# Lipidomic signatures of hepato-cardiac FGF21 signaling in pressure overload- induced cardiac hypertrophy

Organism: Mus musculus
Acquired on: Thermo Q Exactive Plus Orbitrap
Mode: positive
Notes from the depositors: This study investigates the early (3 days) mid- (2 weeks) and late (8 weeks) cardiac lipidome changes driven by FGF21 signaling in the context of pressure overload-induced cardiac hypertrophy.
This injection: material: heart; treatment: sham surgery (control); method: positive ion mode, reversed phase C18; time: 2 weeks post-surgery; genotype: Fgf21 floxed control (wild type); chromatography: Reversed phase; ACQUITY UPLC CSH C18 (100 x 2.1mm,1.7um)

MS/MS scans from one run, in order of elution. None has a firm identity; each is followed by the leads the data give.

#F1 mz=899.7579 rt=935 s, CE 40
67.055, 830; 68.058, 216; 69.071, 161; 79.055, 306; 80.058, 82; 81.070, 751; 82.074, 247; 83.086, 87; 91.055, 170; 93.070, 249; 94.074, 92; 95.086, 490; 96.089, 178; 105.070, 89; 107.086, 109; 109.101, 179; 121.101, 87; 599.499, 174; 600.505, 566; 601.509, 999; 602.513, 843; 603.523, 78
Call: Small ions: 121.101 C9H13+, 109.101 C8H13+, 107.086 C8H11+, 105.070 C8H9+, 95.086 C7H11+, 93.070 C7H9+, 91.055 C7H7+, 83.086 C6H11+, 81.070 C6H9+, 79.055 C6H7+, 69.071 C5H9+, 67.055 C5H7+. Often a marker: 91.055 (benzyl or tropylium); isomers are possible. No formula scored well. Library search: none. The spectrum may be mixed.

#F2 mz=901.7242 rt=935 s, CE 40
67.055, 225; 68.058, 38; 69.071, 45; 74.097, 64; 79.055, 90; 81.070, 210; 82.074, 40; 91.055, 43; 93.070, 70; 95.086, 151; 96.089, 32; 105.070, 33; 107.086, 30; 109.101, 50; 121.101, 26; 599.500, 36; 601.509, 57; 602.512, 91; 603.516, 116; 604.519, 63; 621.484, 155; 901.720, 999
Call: Small ions: 121.101 C9H13+, 109.101 C8H13+, 107.086 C8H11+, 105.070 C8H9+, 95.086 C7H11+, 93.070 C7H9+, 91.055 C7H7+, 81.070 C6H9+, 79.055 C6H7+, 74.097 C4H12N+, 69.071 C5H9+, 67.055 C5H7+. Often a marker: 91.055 (benzyl or tropylium); isomers are possible. No formula scored well. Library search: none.

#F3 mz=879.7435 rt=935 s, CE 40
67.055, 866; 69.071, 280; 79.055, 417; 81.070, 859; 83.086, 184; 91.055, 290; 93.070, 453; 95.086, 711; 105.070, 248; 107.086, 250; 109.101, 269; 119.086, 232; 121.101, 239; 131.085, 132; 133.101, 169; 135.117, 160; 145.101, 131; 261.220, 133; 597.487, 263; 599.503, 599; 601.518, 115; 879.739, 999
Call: Small ions: 145.101 C11H13+, 135.117 C10H15+, 133.101 C10H13+, 131.085 C10H11+, 121.101 C9H13+, 119.086 C9H11+, 109.101 C8H13+, 107.086 C8H11+, 105.070 C8H9+, 95.086 C7H11+, 93.070 C7H9+, 91.055 C7H7+, 83.086 C6H11+, 81.070 C6H9+, 79.055 C6H7+, 69.071 C5H9+, 67.055 C5H7+. Often a marker: 91.055 (benzyl or tropylium); isomers are possible. No formula scored well. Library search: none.

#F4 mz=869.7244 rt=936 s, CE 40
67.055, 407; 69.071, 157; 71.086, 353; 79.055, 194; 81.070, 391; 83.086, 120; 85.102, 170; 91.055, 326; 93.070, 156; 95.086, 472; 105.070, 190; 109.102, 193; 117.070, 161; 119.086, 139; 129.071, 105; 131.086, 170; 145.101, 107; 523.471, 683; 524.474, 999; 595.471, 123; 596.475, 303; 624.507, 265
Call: Small ions: 145.101 C11H13+, 131.086 C10H11+, 129.071 C10H9+, 119.086 C9H11+, 117.070 C9H9+, 109.102 C8H13+, 105.070 C8H9+, 95.086 C7H11+, 93.070 C7H9+, 91.055 C7H7+, 85.102 C6H13+, 83.086 C6H11+, 81.070 C6H9+, 79.055 C6H7+, 71.086 C5H11+, 69.071 C5H9+, 67.055 C5H7+. Often a marker: 91.055 (benzyl or tropylium); isomers are possible. No formula scored well. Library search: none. The spectrum may be mixed.

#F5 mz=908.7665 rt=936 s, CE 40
67.055, 813 [C5H7+]; 69.071, 210 [C5H9+]; 79.055, 427 [C6H7+]; 81.070, 781 [C6H9+]; 83.086, 142 [C6H11+]; 91.055, 577 [C7H7+]; 93.070, 376 [C7H9+]; 95.086, 588 [C7H11+]; 105.070, 277 [C8H9+]; 107.086, 172 [C8H11+]; 109.101, 237 [C8H13+]; 117.070, 214 [C9H9+]; 119.086, 220 [C9H11+]; 121.101, 167 [C9H13+]; 131.085, 253 [C10H11+]; 133.101, 163 [C10H13+]; 145.101, 154 [C11H13+]; 337.273, 150; 575.502, 999; 587.502, 204; 611.503, 353; 635.502, 381 [C40H68NaO4+]
Call: Tentative composition C56H103NNaO6+. Another ion of the same compound would help confirm this. (p = 0.88)

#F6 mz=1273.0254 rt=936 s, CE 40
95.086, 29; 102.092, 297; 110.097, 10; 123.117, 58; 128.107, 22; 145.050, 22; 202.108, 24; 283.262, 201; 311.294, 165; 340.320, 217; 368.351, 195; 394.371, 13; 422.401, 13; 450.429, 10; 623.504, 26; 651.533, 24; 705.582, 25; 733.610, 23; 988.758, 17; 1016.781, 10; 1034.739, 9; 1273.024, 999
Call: Small ions: 123.117 C9H15+, 95.086 C7H11+. No formula scored well. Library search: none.

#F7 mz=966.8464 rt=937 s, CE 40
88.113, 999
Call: Tentative composition C62H112NO6+. This scan alone may not settle the call. (p = 0.81)

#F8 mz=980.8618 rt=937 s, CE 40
85.102, 125 [C6H13+]; 102.128, 999
Call: Tentative composition C63H114NO6+. (p = 0.81)

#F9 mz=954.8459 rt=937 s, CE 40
74.097, 98; 85.102, 153 [C6H13+]; 102.128, 999
Call: Tentative composition C61H112NO6+. (p = 0.77)

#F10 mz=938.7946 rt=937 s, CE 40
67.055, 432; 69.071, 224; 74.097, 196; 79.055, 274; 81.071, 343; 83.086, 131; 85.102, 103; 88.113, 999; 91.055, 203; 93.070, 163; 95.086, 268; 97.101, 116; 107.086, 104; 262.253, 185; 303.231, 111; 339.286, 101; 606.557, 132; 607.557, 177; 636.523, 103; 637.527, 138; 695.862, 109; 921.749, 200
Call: Tentative composition C60H106NO6+. What was isolated is the M+2 isotope of that ion. (p = 0.72) The spectrum may be mixed.

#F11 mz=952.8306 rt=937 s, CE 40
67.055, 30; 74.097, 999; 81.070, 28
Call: Tentative composition C61H110NO6+. (p = 0.72)

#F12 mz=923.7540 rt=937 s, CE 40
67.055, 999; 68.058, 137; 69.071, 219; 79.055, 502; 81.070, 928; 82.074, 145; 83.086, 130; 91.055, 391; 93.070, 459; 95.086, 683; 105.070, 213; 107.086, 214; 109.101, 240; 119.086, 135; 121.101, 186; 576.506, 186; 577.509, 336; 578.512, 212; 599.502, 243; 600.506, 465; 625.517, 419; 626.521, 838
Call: Small ions: 121.101 C9H13+, 119.086 C9H11+, 109.101 C8H13+, 107.086 C8H11+, 105.070 C8H9+, 95.086 C7H11+, 93.070 C7H9+, 91.055 C7H7+, 83.086 C6H11+, 81.070 C6H9+, 79.055 C6H7+, 69.071 C5H9+, 67.055 C5H7+. Often a marker: 91.055 (benzyl or tropylium); isomers are possible. No formula scored well. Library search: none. The spectrum may be mixed.

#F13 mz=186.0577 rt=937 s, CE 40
93.058, 110 [C6H7N+•]; 106.065, 296 [C7H8N+ (CH4O2S lost)]; 115.954, 8; 168.047, 75; 186.058, 999 [precursor]
Call: Tentative composition C8H12NO2S+. (p = 0.62)

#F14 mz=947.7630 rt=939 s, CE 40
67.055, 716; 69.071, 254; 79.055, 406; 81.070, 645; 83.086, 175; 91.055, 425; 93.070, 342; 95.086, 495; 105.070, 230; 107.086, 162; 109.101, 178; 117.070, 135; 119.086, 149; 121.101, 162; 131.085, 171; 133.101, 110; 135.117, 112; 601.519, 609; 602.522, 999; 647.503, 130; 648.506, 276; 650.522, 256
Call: Small ions: 135.117 C10H15+, 133.101 C10H13+, 131.085 C10H11+, 121.101 C9H13+, 119.086 C9H11+, 117.070 C9H9+, 109.101 C8H13+, 107.086 C8H11+, 105.070 C8H9+, 95.086 C7H11+, 93.070 C7H9+, 91.055 C7H7+, 83.086 C6H11+, 81.070 C6H9+, 79.055 C6H7+, 69.071 C5H9+, 67.055 C5H7+. Often a marker: 91.055 (benzyl or tropylium); isomers are possible. No formula scored well. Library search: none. The spectrum may be mixed.

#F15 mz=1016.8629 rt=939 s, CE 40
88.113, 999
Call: Tentative composition C66H114NO6+. This scan alone may not settle the call. (p = 0.79)

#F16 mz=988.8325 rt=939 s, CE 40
81.071, 52 [C6H9+]; 88.113, 999; 95.086, 30; 202.907, 31; 279.793, 35; 492.020, 36; 744.305, 37; 892.329, 37
Call: Tentative composition C64H110NO6+. This scan alone may not settle the call. (p = 0.72)

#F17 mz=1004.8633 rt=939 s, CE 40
74.097, 82; 85.102, 155 [C6H13+]; 88.113, 79; 102.128, 999
Call: Tentative composition C65H114NO6+. Class: Glycerolipids. (p = 0.80)

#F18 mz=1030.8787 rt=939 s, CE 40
85.102, 168 [C6H13+]; 102.128, 999
Call: Tentative composition C67H116NO6+. The call may need more than this one scan. (p = 0.68)

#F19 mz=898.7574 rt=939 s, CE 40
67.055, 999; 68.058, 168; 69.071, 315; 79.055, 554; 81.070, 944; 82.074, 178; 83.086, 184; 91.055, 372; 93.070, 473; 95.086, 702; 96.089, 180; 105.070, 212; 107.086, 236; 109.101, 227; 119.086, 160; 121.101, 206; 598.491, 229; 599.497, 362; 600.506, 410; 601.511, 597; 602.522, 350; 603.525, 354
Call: Small ions: 121.101 C9H13+, 119.086 C9H11+, 109.101 C8H13+, 107.086 C8H11+, 105.070 C8H9+, 95.086 C7H11+, 93.070 C7H9+, 91.055 C7H7+, 83.086 C6H11+, 81.070 C6H9+, 79.055 C6H7+, 69.071 C5H9+, 67.055 C5H7+. Often a marker: 91.055 (benzyl or tropylium); isomers are possible. No formula scored well. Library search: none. The spectrum may be mixed.

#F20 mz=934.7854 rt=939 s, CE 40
67.055, 898 [C5H7+]; 69.071, 358 [C5H9+]; 79.055, 581 [C6H7+]; 81.070, 999 [C6H9+]; 83.086, 180 [C6H11+]; 84.081, 180; 88.113, 315; 91.055, 706 [C7H7+]; 93.070, 535 [C7H9+]; 95.086, 772 [C7H11+]; 105.070, 339 [C8H9+]; 107.086, 255 [C8H11+]; 109.101, 300 [C8H13+]; 117.070, 266 [C9H9+]; 119.086, 250 [C9H11+]; 121.101, 245 [C9H13+]; 131.085, 310 [C10H11+]; 133.101, 206 [C10H13+]; 601.518, 795 [C39H69O4+]; 615.535, 229 [C40H71O4+]; 635.502, 368 [C42H67O4+]; 637.519, 396 [C42H69O4+]
Call: Tentative composition C60H104NO6+. (p = 0.89)

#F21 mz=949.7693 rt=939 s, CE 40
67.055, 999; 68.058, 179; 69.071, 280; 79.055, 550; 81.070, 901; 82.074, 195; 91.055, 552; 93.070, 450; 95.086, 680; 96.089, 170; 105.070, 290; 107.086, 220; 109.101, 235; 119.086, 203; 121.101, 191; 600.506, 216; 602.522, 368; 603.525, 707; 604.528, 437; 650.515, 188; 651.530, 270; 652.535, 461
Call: Small ions: 121.101 C9H13+, 119.086 C9H11+, 109.101 C8H13+, 107.086 C8H11+, 105.070 C8H9+, 95.086 C7H11+, 93.070 C7H9+, 91.055 C7H7+, 81.070 C6H9+, 79.055 C6H7+, 69.071 C5H9+, 67.055 C5H7+. Often a marker: 91.055 (benzyl or tropylium); isomers are possible. No formula scored well. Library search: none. The spectrum may be mixed.

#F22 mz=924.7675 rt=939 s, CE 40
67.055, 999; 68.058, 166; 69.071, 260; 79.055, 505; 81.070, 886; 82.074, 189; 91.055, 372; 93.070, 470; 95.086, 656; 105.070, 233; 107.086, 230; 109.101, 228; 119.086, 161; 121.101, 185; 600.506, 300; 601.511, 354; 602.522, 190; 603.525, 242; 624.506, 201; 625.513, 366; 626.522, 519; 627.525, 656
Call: Small ions: 121.101 C9H13+, 119.086 C9H11+, 109.101 C8H13+, 107.086 C8H11+, 105.070 C8H9+, 95.086 C7H11+, 93.070 C7H9+, 91.055 C7H7+, 81.070 C6H9+, 79.055 C6H7+, 69.071 C5H9+, 67.055 C5H7+. Often a marker: 91.055 (benzyl or tropylium); isomers are possible. No formula scored well. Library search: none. The spectrum may be mixed.
